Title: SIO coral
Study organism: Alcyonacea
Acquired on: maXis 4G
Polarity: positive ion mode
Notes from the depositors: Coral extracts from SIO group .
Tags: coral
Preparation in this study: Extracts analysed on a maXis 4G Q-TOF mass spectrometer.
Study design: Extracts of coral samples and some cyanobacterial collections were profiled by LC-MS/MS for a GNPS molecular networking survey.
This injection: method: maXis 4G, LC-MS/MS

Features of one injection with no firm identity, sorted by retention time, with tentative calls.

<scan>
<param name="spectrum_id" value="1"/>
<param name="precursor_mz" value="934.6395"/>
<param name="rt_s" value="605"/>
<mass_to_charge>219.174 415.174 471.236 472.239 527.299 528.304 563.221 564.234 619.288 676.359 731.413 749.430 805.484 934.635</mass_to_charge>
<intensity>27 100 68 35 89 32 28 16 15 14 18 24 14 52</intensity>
<label>"C15H23O+" "C23H27O7+" "C27H35O7+" "C34H32O2+•" "C31H43O7+" "" "" "C32H36O9+•" "" "C40H52O9+•" "" "" "C48H69O10+" "precursor"</label>
</scan>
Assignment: [M+NH4]+ of C56H84O10; a weak lead is CC(C)(C)c1cc(CCC(=O)OCC(CO)(COC(=O)CCc2cc(C(C)(C)C)c(O)c(C(C)(C)C)c2)COC(=O)CCc2cc(C(C)(C)C)c(O)c(C(C)(C)C)c2)cc(C(C)(C)C)c1O or something close to it. Another ion of the same compound would help confirm this. Confidence 0.51.

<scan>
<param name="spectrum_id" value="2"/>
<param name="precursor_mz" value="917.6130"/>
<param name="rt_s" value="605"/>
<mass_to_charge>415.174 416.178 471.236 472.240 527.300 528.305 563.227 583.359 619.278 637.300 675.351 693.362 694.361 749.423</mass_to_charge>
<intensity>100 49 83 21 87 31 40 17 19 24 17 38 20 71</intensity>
<label>"C23H27O7+" "" "C27H35O7+" "" "C31H43O7+" "" "C32H35O9+" "C35H51O7+" "" "C36H45O10+" "C40H51O9+" "C40H53O10+" "" "C44H61O10+"</label>
</scan>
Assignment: Tentatively CC(C)(C)c1cc(CCC(=O)OCC(CO)(COC(=O)CCc2cc(C(C)(C)C)c(O)c(C(C)(C)C)c2)COC(=O)CCc2cc(C(C)(C)C)c(O)c(C(C)(C)C)c2)cc(C(C)(C)C)c1O (C56H84O10, [M+H]+). Confidence 0.64.
Chance of each structure for C56H84O10 [M+H]+: CC(C)(C)c1cc(CCC(=O)OCC(CO)(COC(=O)CCc2cc(C(C)(C)C)c(O)c(C(C)(C)C)c2)COC(=O)CCc2cc(C(C)(C)C)c(O)c(C(C)(C)C)c2)cc(C(C)(C)C)c1O: 0.64; none of these: 0.36

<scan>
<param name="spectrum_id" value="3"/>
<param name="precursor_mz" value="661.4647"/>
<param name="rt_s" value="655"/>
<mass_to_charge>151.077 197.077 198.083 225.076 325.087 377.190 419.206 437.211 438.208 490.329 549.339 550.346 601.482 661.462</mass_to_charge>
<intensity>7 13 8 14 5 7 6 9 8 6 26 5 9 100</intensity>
<label>"" "C8H14NaO4+" "" "C11H13O5+" "" "C19H30NaO6+" "" "C21H34NaO8+" "" "" "C29H50NaO8+" "C29H51NaO8+•" "" "precursor"</label>
</scan>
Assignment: Ion C37H66NaO8+, likely [M+Na]+ of C37H66O8; structure open. This scan alone may not settle the call. Confidence 0.81.

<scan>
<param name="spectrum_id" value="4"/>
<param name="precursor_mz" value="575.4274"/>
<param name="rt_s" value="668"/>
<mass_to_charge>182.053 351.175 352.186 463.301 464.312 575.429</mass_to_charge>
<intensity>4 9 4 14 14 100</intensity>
<label>"" "C17H28NaO6+" "" "C25H44NaO6+" "" "precursor"</label>
</scan>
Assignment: Tentative composition C33H60NaO6+. Confidence 0.89.

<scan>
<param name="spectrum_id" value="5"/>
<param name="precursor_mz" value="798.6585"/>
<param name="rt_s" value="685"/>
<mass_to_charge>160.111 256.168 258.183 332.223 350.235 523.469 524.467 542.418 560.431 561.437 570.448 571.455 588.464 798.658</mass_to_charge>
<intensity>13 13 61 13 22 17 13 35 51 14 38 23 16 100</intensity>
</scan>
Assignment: Small ions: 160.111 C11H14N+.

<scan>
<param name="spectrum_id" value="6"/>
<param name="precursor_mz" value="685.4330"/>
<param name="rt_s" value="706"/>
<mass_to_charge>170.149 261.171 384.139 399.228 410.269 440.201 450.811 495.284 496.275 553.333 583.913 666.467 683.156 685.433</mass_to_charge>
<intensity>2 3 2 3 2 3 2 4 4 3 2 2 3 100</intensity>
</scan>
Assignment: Tentative composition C42H63NaO4P+. Another ion of the same compound would help confirm this.

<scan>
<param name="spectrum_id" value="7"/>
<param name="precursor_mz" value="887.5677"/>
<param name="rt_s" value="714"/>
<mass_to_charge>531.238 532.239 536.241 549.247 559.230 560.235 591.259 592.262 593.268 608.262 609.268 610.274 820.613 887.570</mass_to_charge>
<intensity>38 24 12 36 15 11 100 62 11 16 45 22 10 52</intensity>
<label>"C33H31N4O3+" "" "C34H34NO5+" "C33H33N4O4+" "C34H31N4O4+" "" "C35H35N4O5+" "" "" "C35H36N4O6+•" "C35H37N4O6+" "" "" "precursor"</label>
</scan>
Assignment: Tentative composition C55H75N4O6+. This scan alone may not settle the call. Confidence 0.69.
Chance of each structure for C55H74N4O6 [M+H]+: Bacteriochlorophyll B, CC=C1c2cc3[nH]c4c(c3C)C(=O)C(C(=O)OC)c4c3nc(cc4[nH]c(cc(n2)C1C)c(C(C)=O)c4C)C(C)C3CCC(=O)OCC=C(C)CCCC(C)CCCC(C)CCCC(C)C: 0.24; C=Cc1c2[nH]c(c1C)C=C1NC(=C3c4[nH]c(c(C)c4C(=O)C3C(=O)OC)C=c3[nH]c(c(C=O)c3CC)=C2)C(CCC(=O)OCC=C(C)CCCC(C)CCCC(C)CCCC(C)C)C1C: 0.03; none of these: 0.73

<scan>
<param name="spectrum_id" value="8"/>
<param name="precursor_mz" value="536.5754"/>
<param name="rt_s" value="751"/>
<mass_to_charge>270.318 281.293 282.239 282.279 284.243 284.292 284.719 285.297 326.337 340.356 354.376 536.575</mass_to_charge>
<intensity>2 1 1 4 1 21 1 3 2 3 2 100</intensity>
<label>"" "" "" "C18H36NO+" "" "C18H38NO+" "" "" "" "C22H46NO+" "" "precursor"</label>
</scan>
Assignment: Composition C36H74NO+; not identified further. This scan alone may not settle the call. Confidence 0.93.
Chance of each structure for C36H73NO [M+H]+: N-octadecyloctadecanamide, CCCCCCCCCCCCCCCCCCNC(=O)CCCCCCCCCCCCCCCCC: 0.24; 16-methyl-N-(16-methylheptadecyl)heptadecanamide, CC(C)CCCCCCCCCCCCCCCNC(=O)CCCCCCCCCCCCCCC(C)C: 0.07; none of these: 0.69
